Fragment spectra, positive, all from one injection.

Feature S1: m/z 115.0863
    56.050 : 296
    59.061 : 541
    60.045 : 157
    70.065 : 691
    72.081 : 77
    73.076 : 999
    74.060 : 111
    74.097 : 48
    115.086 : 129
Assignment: Likely formula C5H10N2O ([M+H]+, ion C5H11N2O+). Estimated probability 0.88. RT 9.4 min.
Structure candidates for C5H10N2O [M+H]+, most likely first: N-(1-aminopropylidene)acetamide, CCC(N)=NC(C)=O: 0.08; N-ethanimidoyl-N-methylacetamide, CC(=N)N(C)C(C)=O: 0.05; something else: 0.87
Peaks: 115.086: C5H11N2O+ (precursor); 74.060: C3H8NO+ loss of C2H3N; 73.076: C3H9N2+ loss of C2H2O; 72.081: C4H10N+ loss of HNCO; 70.065: C4H8N+ loss of CH3NO; 60.045: C2H6NO+ loss of C3H5N; 59.061: C2H7N2+ loss of C3H4O; 56.050: C3H6N+ loss of C2H5NO

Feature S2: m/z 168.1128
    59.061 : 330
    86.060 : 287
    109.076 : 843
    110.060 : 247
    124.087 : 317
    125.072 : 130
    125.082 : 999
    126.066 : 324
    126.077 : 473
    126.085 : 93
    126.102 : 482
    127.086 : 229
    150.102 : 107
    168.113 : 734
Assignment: Composition C8H14N3O+; not identified further. Estimated probability 0.96. RT 9.3 min.
Peaks: 168.113: C8H14N3O+ (precursor); 150.102: C8H12N3+ loss of H2O; 127.086: C6H11N2O+ loss of C2H3N; 126.102: C6H12N3+ loss of C2H2O; 126.066: C5H8N3O+ loss of C3H6; 124.087: C6H10N3+ loss of C2H4O; 110.060: C6H8NO+ loss of C2H6N2; 109.076: C6H9N2+ loss of C2H5NO; 86.060: C4H8NO+ loss of C4H6N2; 59.061: C2H7N2+

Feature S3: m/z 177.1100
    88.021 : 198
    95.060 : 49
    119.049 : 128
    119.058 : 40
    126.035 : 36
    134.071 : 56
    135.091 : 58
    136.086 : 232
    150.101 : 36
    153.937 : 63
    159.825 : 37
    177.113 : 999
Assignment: Tentative composition C11H14NO+. The selected precursor is its M+1 isotope peak. RT 9.3 min.

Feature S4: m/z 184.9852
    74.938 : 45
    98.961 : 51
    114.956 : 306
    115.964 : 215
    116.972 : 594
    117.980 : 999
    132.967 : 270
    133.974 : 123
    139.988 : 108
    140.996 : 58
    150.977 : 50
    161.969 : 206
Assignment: Reads as inorganic or metal-containing ion. Estimated probability 0.80. RT 9.2 min.

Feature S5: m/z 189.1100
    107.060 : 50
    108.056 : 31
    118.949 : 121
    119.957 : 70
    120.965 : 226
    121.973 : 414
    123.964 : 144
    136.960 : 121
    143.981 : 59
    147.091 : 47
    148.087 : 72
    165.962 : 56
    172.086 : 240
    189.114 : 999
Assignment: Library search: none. No confident formula. Low-mass fragments fit 107.060 C6H7N2+. RT 9.3 min.

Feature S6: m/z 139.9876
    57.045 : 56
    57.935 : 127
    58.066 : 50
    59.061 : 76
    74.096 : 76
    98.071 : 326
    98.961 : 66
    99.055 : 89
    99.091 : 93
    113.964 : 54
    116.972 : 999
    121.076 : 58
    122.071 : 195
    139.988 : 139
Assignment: Probably not a sample metabolite as such: nickel adduct ion, NiC4H6N2+. Estimated probability 0.60. RT 9.3 min.

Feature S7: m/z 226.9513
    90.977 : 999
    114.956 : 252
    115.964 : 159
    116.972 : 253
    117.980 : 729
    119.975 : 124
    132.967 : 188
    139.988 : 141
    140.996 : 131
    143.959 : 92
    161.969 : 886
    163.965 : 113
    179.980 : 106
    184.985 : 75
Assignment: Reads as inorganic or metal-containing ion. Estimated probability 0.80. RT 9.2 min.

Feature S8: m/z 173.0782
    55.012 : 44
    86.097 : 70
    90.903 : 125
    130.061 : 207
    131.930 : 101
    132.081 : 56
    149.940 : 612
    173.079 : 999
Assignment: Reads as inorganic or metal-containing ion. This scan alone may not settle the call. Estimated probability 0.78. RT 9.3 min.

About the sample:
Source: Homo sapiens
MS platform: Q Exactive
Preparation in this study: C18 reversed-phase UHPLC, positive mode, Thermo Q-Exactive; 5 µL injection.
Sample metadata: method: C18 reversed-phase, positive mode, Q Exactive; time: 12:00
Study: SEED - - part 1 Jan 2018
Accession: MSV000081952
